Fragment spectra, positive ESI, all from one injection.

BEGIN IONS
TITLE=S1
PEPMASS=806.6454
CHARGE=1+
67.054 64 C5H7+
69.070 20 C5H9+
79.054 17 C6H7+
81.070 49 C6H9+
83.085 25 C6H11+
93.070 25 C7H9+
95.085 44 C7H11+
97.101 16 C7H13+
107.085 20 C8H11+
109.101 100 C8H13+
121.101 26
135.116 20 C10H15+
173.117 25 C9H17O3+
243.210 18 C18H27+
261.221 47 C18H29O+
489.356 33 C30H49O5+
493.387 54 C30H53O5+
599.502 20 C39H67O4+
END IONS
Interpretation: Best ion formula, uncertain: C48H88NO8+. Observed at 656 s.

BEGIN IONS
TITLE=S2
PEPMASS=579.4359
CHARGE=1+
57.070 1 C4H9+
67.054 1 C5H7+
69.070 1 C5H9+
71.086 1 C5H11+
81.070 1 C6H9+
95.085 1 C7H11+
109.101 1 C8H13+
154.985 1
157.098 1
194.117 2
301.213 10 C18H30NaO2+
302.216 1
321.313 1 C22H41O+
323.195 2
381.175 1
579.436 100 C36H60NaO4+ precursor
END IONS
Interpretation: Best ion formula, uncertain: C36H60NaO4+. This scan alone may not settle the call. Confidence 0.78. Observed at 656 s.

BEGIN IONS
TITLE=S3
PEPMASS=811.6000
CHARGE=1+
67.054 19 C5H7+
69.070 7 C5H9+
79.054 5 C6H7+
81.070 15 C6H9+
83.085 7 C6H11+
93.070 5 C7H9+
95.085 16 C7H11+
109.101 19 C8H13+
121.101 7
195.099 10 C9H16NaO3+
319.224 9 C18H32NaO3+
515.370 14 C30H52NaO5+
529.347 20 C30H50NaO6+
530.355 5 C30H51NaO6+•
638.482 5
639.490 20
640.500 6
811.601 100 C48H84NaO8+ precursor
END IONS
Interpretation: Best ion formula, uncertain: C48H84NaO8+. Observed at 657 s.

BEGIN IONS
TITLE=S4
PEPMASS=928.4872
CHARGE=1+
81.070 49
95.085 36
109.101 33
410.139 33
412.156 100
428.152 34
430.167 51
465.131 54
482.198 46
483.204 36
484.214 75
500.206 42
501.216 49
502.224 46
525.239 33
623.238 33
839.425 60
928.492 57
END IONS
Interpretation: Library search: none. No confident formula. Small ions: 109.101 C8H13+, 95.085 C7H11+, 81.070 C6H9+. Observed at 657 s.

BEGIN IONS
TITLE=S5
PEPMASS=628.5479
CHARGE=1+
55.054 13 C4H7+
57.070 38 C4H9+
67.054 26 C5H7+
69.070 25 C5H9+
71.085 39 C5H11+
81.070 45 C6H9+
83.085 31 C6H11+
85.101 24 C6H13+
95.085 51 C7H11+
97.101 24 C7H13+
109.101 38 C8H13+
121.101 14
123.117 15 C9H15+
313.273 100 C19H37O3+
337.273 17 C21H37O3+
355.282 17 C21H39O4+
575.502 32 C37H67O4+
593.511 20 C37H69O5+
END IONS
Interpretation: Best ion formula, uncertain: C37H74NO6+. Observed at 658 s.

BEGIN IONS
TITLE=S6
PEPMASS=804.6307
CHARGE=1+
67.054 88 C5H7+
69.070 17 C5H9+
79.054 13 C6H7+
81.070 56 C6H9+
83.085 16 C6H11+
93.070 20 C7H9+
95.085 54 C7H11+
99.080 14 C6H11O+
107.085 21 C8H11+
109.101 100 C8H13+
119.085 13 C9H11+
121.101 17
135.117 16 C10H15+
173.117 22 C9H17O3+
279.232 14 C18H31O2+
491.371 47 C30H51O5+
507.367 28 C30H51O6+
615.496 15 C39H67O5+
END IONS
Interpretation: Best ion formula, uncertain: C48H86NO8+. Observed at 658 s.

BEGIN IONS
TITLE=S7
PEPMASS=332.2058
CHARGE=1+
69.070 21 C5H9+
81.070 23 C6H9+
91.054 19 C7H7+
95.085 75 C7H11+
107.085 31 C8H11+
109.101 30 C8H13+
119.085 24 C9H11+
121.101 30
133.101 28 C10H13+
135.117 100 C10H15+
159.116 23 C12H15+
163.148 24 C12H19+
191.180 19 C14H23+
198.111 22 C10H16NO3+
211.147 22
239.144 20
277.194 20
295.203 19
END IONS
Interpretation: Best ion formula, uncertain: C16H30NO6+. Confidence 0.72. Observed at 659 s.

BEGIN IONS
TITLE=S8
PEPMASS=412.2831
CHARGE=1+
97.065 6 C6H9O+
119.085 5 C9H11+
143.085 10 C11H11+
170.117 17 C9H16NO2+
182.117 71 C10H16NO2+
183.120 5
196.096 10 C10H14NO3+
196.133 8 C11H18NO2+
213.163 13 C16H21+
214.107 100
215.110 7
217.194 7 C16H25+
224.164 7 C13H22NO2+
225.163 11 C17H21+
231.174 9 C16H23O+
384.289 6 C25H38NO2+
394.273 18 C26H36NO2+
412.283 40 C26H38NO3+ precursor
END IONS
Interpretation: Ion formula C26H38NO3+; adduct and structure open. Likely class: Prenol lipids. Confidence 0.99. Observed at 660 s.

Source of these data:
Source: Alternaria
Acquired on: Q Exactive
Extract: ethyl acetate
Time: 3 weeks
Material: fungal culture extract
Method: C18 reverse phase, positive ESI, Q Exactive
Title: Chemical and Genetic Fungal Diversity
